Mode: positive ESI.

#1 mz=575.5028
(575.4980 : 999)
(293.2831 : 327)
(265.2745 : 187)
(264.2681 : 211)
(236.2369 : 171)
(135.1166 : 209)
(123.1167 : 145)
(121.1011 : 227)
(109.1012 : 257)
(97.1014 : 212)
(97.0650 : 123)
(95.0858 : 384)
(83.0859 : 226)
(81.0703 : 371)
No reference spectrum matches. Formula candidates: C37H67O4+ (score 0.82, explains 77%). Assuming C37H67O4+: main product ions: 293.2831 C20H37O+, 135.1166 C10H15+, 123.1167 C9H15+, 121.1011 C9H13+, 109.1012 C8H13+, 97.1014 C7H13+, 97.0650 C6H9O+, 95.0858 C7H11+, 83.0859 C6H11+, 81.0703 C6H9+. The spectrum may be mixed. Retention 11.9 min. Collision energy 25.

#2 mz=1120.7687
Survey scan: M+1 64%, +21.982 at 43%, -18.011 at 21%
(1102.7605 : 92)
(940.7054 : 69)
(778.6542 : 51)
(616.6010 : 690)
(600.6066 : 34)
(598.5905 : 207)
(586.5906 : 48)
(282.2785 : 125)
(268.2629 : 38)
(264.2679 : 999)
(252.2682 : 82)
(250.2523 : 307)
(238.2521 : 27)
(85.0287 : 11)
Likely formula C59H109NO18 ([M+H]+, ion C59H110NO18+). Likely class: Sphingolipids. (p = 0.94). Retention 11.8 min. Collision energy 25.
Assigned peaks: 1102.7605 C59H108NO17+; 778.6542 C47H88NO7+; 282.2785 C18H36NO+; 264.2679 C18H34N+; 252.2682 C17H34N+; 250.2523 C17H32N+
Possible structures for C59H109NO18 [M+H]+ (probability): 0.07 CCCCCCCCC=CCCCCCCCCCCCCC(=O)NC(COC1OC(CO)C(OC2OC(CO)C(OC3OC(CO)C(O)C(O)C3O)C(O)C2O)C(O)C1O)C(O)C=CCCCCCCCCCCCCC (in silico); 0.05 CCCCCCCCC=CCCCCCCCCCCCCCC(=O)NC(COC1OC(CO)C(OC2OC(CO)C(OC3OC(CO)C(O)C(O)C3O)C(O)C2O)C(O)C1O)C(O)C=CCCCCCCCCCCCC (in silico); 0.88 other

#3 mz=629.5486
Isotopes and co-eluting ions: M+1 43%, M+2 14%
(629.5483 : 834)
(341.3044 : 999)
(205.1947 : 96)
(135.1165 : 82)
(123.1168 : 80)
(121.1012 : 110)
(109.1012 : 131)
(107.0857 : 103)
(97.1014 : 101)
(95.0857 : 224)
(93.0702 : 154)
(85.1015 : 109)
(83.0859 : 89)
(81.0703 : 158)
Tentative composition C41H73O4+. (p = 0.74). Retention 11.9 min. Collision energy 25.
Assigned peaks: 629.5483 C41H73O4+ (precursor); 341.3044 C21H41O3+; 205.1947 C15H25+; 135.1165 C10H15+; 123.1168 C9H15+; 121.1012 C9H13+; 109.1012 C8H13+; 107.0857 C8H11+; 97.1014 C7H13+; 95.0857 C7H11+; 93.0702 C7H9+; 85.1015 C6H13+; 83.0859 C6H11+; 81.0703 C6H9+

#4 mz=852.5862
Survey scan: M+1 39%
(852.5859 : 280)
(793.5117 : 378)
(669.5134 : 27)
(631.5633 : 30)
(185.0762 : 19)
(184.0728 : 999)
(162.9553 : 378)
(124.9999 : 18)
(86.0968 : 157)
Likely the lipid PC 38:2 (C46H88NO8P, [M+K]+). This ion alone may not settle the call. (p = 0.89). Retention 11.8 min. Collision energy 25.
Assigned peaks: 852.5859 C46H88KNO8P+ (precursor); 162.9553 C2H5KO4P+; 86.0968 C5H12N+

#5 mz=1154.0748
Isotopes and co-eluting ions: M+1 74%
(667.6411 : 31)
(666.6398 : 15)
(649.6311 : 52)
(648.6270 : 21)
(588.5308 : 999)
Ion formula C72H142N2NaO6+; adduct and structure open. This ion alone may not settle the call. Some main peaks are unassigned, so the spectrum may be mixed. Retention 11.9 min. Collision energy 25.

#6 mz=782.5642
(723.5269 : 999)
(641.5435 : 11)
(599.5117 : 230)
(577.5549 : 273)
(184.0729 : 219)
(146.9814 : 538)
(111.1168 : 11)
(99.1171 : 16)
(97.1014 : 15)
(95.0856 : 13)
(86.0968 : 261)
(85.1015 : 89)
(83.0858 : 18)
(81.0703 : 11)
Tentative composition C42H82NNaO8P+. (p = 0.58) The spectrum may be mixed. Retention 11.9 min. Collision energy 25.
Assigned peaks: 146.9814 C2H5NaO4P+; 86.0968 C5H12N+; 85.1015 C6H13+

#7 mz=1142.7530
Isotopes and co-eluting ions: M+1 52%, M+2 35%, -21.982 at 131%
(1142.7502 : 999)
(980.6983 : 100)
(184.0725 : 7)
Tentatively CCCCCCCCCCCCCCCCCCC=CCCC=CC(O)C(COC1OC(CO)C(OC2OC(CO)C(OC3OC(CO)C(O)C(O)C3O)C(O)C2O)C(O)C1O)NC(=O)CCCCCCCCCCCCC or a related isomer (C59H109NO18, [M+Na]+). This ion alone may not settle the call. (p = 0.52). Retention 11.9 min. Collision energy 25.
Assigned peaks: 1142.7502 C59H109NNaO18+ (precursor); 184.0725 C10H11NNaO+

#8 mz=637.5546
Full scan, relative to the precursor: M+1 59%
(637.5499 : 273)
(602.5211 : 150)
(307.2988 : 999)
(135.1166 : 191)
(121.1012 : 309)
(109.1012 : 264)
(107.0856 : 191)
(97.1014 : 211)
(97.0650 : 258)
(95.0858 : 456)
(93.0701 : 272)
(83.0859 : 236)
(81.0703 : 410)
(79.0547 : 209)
Tentative composition C43H73O3+. Retention 11.9 min. Collision energy 25.
Assigned peaks: 637.5499 C43H73O3+ (precursor); 307.2988 C21H39O+; 135.1166 C10H15+; 121.1012 C9H13+; 109.1012 C8H13+; 107.0856 C8H11+; 97.1014 C7H13+; 97.0650 C6H9O+; 95.0858 C7H11+; 93.0701 C7H9+; 83.0859 C6H11+; 81.0703 C6H9+; 79.0547 C6H7+

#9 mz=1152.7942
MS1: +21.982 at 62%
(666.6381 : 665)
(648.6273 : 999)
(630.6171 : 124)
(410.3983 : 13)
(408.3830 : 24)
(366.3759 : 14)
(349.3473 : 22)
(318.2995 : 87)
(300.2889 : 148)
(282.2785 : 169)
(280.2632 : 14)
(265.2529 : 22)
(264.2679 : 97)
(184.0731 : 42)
Tentatively iGb3Cer t18:0/24:1, CCCCCCCCC=CCCCCCCCCCCCCCC(=O)NC(COC1OC(CO)C(OC2OC(CO)C(O)C(OC3OC(CO)C(O)C(O)C3O)C2O)C(O)C1O)C(O)C(O)CCCCCCCCCCCCCC or a related isomer (C60H113NO19, [M+H]+). (p = 0.51). Retention 11.9 min. Collision energy 25.
Assigned peaks: 666.6381 C42H84NO4+; 648.6273 C42H82NO3+; 318.2995 C18H40NO3+; 282.2785 C18H36NO+; 264.2679 C18H34N+
Possible structures for C60H113NO19 [M+H]+ (probability): 0.18 iGb3Cer t18:0/24:1, CCCCCCCCC=CCCCCCCCCCCCCCC(=O)NC(COC1OC(CO)C(OC2OC(CO)C(O)C(OC3OC(CO)C(O)C(O)C3O)C2O)C(O)C1O)C(O)C(O)CCCCCCCCCCCCCC; 0.09 Gb3Cer t18:0/24:1, CCCCCCCCC=CCCCCCCCCCCCCCC(=O)NC(COC1OC(CO)C(OC2OC(CO)C(OC3OC(CO)C(O)C(O)C3O)C(O)C2O)C(O)C1O)C(O)C(O)CCCCCCCCCCCCCC; 0.73 other

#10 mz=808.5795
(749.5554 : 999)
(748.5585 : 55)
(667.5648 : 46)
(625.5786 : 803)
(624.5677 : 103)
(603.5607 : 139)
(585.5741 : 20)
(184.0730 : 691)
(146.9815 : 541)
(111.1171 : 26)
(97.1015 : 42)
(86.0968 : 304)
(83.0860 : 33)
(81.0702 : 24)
Ion formula C44H84NNaO8P+; adduct and structure open. Likely class: Glycerophospholipids. This ion alone may not settle the call. (p = 0.98) The spectrum may be mixed. Retention 11.9 min. Collision energy 25.
Assigned peaks: 625.5786 C39H77O5+; 624.5677 C40H75NNaO2+; 146.9815 C2H5NaO4P+; 97.1015 C7H13+; 86.0968 C5H12N+

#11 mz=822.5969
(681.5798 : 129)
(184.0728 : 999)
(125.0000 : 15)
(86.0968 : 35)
Tentative composition C47H85NO8P+. Likely class: Glycerophospholipids. (p = 0.90) The spectrum may be mixed. Retention 11.9 min. Collision energy 25.
Assigned peaks: 184.0728 C5H15NO4P+

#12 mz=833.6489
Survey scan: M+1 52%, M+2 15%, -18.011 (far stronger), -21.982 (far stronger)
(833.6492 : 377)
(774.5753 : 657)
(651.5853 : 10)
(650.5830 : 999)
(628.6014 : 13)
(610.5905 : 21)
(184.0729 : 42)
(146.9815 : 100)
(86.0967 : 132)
Ion formula C47H91N2NaO6P+; adduct and structure open. Retention 11.9 min. Collision energy 25.

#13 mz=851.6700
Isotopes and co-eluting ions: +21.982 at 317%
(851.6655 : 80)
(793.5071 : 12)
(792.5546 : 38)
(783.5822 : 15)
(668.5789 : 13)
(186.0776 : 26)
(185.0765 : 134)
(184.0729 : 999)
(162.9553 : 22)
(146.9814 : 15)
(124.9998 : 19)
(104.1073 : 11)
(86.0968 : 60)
Likely the lipid PC O-42:5 (C50H92NO7P, [M+H]+). The selected precursor is its M+1 isotope peak. (p = 0.83). Retention 11.9 min. Collision energy 25.

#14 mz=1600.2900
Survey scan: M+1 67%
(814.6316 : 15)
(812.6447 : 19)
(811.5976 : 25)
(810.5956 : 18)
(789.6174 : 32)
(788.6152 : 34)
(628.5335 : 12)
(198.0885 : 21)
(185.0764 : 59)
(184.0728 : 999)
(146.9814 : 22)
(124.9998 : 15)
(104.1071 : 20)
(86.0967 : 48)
A weak lead: PC O-38:2, C46H90NO7P, [2M+H]+. This ion alone may not settle the call. (p = 0.61). Retention 11.8 min. Collision energy 25.
Assigned peaks: 184.0728 C5H15NO4P+; 86.0967 C5H12N+

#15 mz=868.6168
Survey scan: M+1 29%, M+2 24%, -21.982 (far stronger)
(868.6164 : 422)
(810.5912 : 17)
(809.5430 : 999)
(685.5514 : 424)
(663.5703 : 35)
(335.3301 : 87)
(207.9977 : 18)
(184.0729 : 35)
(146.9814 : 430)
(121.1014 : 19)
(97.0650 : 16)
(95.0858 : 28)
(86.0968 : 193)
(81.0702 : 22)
Ion formula C50H88NNaO7P+; adduct and structure open. Likely class: Glycerophospholipids. This ion alone may not settle the call. (p = 0.97). Retention 11.9 min. Collision energy 25.
Assigned peaks: 868.6164 C50H88NNaO7P+ (precursor); 335.3301 C23H43O+; 146.9814 C2H5NaO4P+; 86.0968 C5H12N+

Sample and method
Sample origin: Homo sapiens
Acquired on: ABI Sciex 6600 TripleTOF
Strain: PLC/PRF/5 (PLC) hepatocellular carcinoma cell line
Material: Cultured cells
Genotype: wild type
Run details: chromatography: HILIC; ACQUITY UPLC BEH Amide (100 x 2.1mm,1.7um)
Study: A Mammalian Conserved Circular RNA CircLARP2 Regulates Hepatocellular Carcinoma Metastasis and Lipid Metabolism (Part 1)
